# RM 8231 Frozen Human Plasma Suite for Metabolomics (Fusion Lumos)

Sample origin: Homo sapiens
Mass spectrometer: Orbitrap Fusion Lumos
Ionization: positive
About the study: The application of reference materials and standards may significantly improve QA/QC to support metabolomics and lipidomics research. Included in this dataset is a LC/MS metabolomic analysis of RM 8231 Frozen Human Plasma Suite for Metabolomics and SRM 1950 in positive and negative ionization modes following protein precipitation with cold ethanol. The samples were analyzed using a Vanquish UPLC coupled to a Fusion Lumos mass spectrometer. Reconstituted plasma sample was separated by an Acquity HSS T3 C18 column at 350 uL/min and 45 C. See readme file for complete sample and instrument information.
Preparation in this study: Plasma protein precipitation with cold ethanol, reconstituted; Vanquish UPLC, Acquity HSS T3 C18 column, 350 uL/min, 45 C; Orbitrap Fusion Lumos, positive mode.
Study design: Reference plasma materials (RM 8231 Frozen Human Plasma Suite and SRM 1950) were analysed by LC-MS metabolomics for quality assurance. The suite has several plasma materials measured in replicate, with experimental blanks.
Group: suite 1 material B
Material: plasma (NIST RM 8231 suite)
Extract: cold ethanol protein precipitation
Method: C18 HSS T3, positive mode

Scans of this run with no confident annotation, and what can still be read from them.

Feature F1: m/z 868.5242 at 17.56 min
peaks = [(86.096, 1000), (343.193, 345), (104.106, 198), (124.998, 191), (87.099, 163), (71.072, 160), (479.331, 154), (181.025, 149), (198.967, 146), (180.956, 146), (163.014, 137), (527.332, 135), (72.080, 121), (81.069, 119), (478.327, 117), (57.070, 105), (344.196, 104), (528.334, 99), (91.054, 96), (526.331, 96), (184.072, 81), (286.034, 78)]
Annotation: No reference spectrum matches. Formula: undetermined. Small ions: 104.106 C5H14NO+, 91.054 C7H7+, 86.096 C5H12N+, 81.069 C6H9+, 72.080 C4H10N+, 57.070 C4H9+.

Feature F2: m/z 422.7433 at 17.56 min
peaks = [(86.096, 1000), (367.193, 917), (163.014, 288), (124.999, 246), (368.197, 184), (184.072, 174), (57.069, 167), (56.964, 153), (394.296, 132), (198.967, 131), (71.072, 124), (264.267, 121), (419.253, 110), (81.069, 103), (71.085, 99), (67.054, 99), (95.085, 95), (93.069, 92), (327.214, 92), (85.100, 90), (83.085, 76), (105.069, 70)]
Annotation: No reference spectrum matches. Formula: undetermined. Small ions: 105.069 C8H9+, 95.085 C7H11+, 93.069 C7H9+, 86.096 C5H12N+, 85.100 C6H13+, 83.085 C6H11+, 81.069 C6H9+, 71.085 C5H11+, 67.054 C5H7+, 57.069 C4H9+.

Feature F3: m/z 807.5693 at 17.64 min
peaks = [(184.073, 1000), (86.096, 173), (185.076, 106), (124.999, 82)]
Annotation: A weak lead: PC 38:6, C46H80NO8P, [M+H]+. The selected precursor is its M+1 isotope peak.

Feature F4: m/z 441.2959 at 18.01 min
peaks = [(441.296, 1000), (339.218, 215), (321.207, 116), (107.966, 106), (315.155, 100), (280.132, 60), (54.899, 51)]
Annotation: Tentative composition C26H42NaO4+.

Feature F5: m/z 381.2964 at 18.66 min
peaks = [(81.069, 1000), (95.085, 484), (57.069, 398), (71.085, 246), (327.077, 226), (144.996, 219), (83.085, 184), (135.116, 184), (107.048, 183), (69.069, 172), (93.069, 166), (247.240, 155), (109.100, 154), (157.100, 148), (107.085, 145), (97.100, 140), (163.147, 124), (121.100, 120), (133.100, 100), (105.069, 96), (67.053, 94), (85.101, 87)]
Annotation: Probably MG 18:0, C21H42O4, as [M+Na]+. Another ion of the same compound would help confirm this.
Peak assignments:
247.240 C18H31+
163.147 C12H19+
135.116 C10H15+
133.100 C10H13+
121.100 C9H13+
109.100 C8H13+
107.085 C8H11+
107.048 C7H7O+
105.069 C8H9+
97.100 C7H13+
95.085 C7H11+
93.069 C7H9+
85.101 C6H13+
83.085 C6H11+
81.069 C6H9+
71.085 C5H11+
69.069 C5H9+
67.053 C5H7+
57.069 C4H9+

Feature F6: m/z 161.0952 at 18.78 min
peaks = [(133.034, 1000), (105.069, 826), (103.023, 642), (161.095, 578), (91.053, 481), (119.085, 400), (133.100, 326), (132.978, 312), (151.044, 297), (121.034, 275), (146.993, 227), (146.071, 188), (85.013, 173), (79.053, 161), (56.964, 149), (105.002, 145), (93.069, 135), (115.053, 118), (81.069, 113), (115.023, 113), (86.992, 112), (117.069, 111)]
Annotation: Ion formula C11H13O+; adduct and structure open.

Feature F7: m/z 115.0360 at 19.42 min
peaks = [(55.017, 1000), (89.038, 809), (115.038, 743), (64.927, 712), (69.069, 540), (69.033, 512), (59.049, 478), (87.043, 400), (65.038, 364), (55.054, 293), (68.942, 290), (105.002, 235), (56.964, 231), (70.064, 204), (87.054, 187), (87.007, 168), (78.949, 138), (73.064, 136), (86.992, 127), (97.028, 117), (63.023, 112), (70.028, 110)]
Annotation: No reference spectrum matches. Formula: undetermined. Small ions: 70.028 C3H4NO+, 59.049 C3H7O+.

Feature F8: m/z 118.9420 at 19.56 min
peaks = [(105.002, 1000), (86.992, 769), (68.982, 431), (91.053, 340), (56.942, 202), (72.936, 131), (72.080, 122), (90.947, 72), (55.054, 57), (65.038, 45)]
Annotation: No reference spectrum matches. Formula: undetermined. Losses from the precursor: CH2O2 to 72.936.

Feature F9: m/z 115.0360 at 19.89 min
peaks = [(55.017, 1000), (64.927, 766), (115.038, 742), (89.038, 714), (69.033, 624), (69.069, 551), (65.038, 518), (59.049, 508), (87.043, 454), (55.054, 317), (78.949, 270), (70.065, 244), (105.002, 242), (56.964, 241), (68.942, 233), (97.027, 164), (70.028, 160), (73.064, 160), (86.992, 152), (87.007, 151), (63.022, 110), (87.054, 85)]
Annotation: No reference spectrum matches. Formula: undetermined. Small ions: 70.028 C3H4NO+, 59.049 C3H7O+.

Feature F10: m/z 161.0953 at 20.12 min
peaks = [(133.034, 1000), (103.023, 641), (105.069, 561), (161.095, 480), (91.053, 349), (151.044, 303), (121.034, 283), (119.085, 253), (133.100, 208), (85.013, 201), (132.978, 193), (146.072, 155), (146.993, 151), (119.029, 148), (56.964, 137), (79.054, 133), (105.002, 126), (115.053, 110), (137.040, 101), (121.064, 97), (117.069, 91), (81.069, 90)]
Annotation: Ion formula C11H13O+; adduct and structure open. Much of the strong signal is not assigned to this ion.

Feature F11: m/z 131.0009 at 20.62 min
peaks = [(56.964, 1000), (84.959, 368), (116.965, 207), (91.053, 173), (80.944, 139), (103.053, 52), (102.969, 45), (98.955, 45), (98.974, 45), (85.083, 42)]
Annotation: Likely calcium adduct ion: CaC3H7O3+.

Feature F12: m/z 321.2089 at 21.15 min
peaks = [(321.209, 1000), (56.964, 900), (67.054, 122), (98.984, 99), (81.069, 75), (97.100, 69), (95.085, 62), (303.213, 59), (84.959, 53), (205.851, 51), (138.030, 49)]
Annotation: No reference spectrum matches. Formula: undetermined. Small ions: 97.100 C7H13+, 95.085 C7H11+, 81.069 C6H9+, 67.054 C5H7+.

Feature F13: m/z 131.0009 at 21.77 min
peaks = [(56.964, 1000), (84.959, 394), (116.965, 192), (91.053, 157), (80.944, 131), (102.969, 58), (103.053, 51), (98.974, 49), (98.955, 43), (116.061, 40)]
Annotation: Likely calcium adduct ion: CaC3H7O3+.

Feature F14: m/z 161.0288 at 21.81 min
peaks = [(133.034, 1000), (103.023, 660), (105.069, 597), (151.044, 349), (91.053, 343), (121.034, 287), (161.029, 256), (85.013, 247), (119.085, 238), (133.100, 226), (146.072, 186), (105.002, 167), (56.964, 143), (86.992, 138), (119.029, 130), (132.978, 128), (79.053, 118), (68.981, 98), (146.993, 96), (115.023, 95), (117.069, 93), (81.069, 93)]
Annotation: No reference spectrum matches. Formula: undetermined. Losses from the precursor: CO to 133.034.

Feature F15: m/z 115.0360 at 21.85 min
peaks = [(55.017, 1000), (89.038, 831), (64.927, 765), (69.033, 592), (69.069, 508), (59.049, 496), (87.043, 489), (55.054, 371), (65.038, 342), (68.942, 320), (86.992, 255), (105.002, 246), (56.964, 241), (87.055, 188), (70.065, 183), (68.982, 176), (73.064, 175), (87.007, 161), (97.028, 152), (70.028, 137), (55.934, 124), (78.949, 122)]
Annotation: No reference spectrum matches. Formula: undetermined. Small ions: 70.028 C3H4NO+, 59.049 C3H7O+.

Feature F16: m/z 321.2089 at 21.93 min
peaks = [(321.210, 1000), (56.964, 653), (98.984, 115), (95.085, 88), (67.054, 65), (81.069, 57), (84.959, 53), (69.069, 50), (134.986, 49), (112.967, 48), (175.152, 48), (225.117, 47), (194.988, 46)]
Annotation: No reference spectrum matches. Formula: undetermined. Small ions: 95.085 C7H11+, 81.069 C6H9+, 69.069 C5H9+, 67.054 C5H7+.
